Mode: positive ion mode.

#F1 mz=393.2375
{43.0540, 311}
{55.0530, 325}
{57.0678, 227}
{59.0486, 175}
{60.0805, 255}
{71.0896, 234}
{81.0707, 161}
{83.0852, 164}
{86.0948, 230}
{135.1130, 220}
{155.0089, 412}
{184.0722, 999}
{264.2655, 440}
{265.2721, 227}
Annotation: By mass alone: 86.0948 C5H12N+, 83.0852 C6H11+, 81.0707 C6H9+, 60.0805 C3H10N+, 59.0486 C3H7O+, 57.0678 C4H9+, 55.0530 C4H7+, 43.0540 C3H7+. Eluted at 867 s. Collision energy 20.

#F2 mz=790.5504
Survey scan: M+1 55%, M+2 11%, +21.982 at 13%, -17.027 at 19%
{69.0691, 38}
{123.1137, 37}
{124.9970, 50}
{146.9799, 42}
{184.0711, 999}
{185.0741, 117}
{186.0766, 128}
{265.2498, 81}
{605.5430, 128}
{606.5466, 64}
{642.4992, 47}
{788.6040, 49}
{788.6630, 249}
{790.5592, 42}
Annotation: Tentatively the lipid PC 34:2;O2 (C42H80NO10P, [M+H]+). Confidence 0.58. Eluted at 867 s. Collision energy 20.
Annotated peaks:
- 184.0711: C5H15NO4P+
- 265.2498: C18H33O+
- 790.5592: precursor

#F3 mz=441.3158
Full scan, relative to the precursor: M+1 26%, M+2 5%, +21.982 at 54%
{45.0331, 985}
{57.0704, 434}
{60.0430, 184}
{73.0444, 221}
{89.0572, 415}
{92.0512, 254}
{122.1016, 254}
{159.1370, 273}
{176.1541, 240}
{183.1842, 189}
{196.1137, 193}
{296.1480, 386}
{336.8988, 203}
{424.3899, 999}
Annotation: By mass alone: 60.0430 C2H6NO+, 57.0704 C4H9+, 45.0331 C2H5O+. Eluted at 867 s. Collision energy 20.

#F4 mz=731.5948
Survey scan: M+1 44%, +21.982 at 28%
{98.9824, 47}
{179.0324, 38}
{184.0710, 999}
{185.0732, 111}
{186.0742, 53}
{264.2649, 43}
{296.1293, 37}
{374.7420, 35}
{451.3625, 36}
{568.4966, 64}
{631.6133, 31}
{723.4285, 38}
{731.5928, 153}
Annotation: Best ion formula, uncertain: C41H84N2O6P+. This scan alone may not settle the call. Confidence 0.85. Eluted at 866 s. Collision energy 20.
Annotated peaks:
- 98.9824: H4O4P+
- 184.0710: C5H15NO4P+
- 264.2649: C18H34N+

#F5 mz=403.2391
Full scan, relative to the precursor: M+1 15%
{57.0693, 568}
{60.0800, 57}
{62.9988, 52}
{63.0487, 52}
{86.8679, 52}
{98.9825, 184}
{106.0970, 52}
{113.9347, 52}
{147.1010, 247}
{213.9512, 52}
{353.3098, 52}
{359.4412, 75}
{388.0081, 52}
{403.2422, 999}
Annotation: By mass alone: 106.0970 C3H12N3O+, 60.0800 C3H10N+, 57.0693 C4H9+. Eluted at 866 s. Collision energy 20.

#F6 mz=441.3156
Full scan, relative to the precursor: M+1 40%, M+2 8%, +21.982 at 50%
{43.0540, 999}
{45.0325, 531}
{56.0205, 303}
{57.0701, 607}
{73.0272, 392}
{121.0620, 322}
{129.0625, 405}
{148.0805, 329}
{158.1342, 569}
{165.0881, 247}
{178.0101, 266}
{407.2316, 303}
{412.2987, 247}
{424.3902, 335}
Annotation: By mass alone: 73.0272 C3H5O2+, 57.0701 C4H9+, 45.0325 C2H5O+, 43.0540 C3H7+. Eluted at 866 s. Collision energy 20.

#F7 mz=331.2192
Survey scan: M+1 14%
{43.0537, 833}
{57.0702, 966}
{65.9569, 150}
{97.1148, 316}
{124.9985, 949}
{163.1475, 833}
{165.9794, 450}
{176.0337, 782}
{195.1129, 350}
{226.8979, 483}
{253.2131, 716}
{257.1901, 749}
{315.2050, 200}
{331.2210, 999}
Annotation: By mass alone: 57.0702 C4H9+, 43.0537 C3H7+. Eluted at 867 s. Collision energy 20.

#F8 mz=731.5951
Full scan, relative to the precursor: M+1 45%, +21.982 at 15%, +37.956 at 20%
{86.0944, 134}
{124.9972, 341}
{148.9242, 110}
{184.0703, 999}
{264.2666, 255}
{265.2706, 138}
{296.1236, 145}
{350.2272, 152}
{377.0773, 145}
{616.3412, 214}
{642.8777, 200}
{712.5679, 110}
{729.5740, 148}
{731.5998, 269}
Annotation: Best ion formula, uncertain: C41H84N2O6P+. Confidence 0.61. Eluted at 867 s. Collision energy 20.
Annotated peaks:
- 86.0944: C5H12N+
- 124.9972: C4HN2O3+
- 184.0703: C5H15NO4P+
- 264.2666: C18H34N+
- 731.5998: precursor

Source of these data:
Sample origin: Homo sapiens
Acquired on: Bruker TIMS tof MS
Extract: FASP filtrate
Material: urine
Sample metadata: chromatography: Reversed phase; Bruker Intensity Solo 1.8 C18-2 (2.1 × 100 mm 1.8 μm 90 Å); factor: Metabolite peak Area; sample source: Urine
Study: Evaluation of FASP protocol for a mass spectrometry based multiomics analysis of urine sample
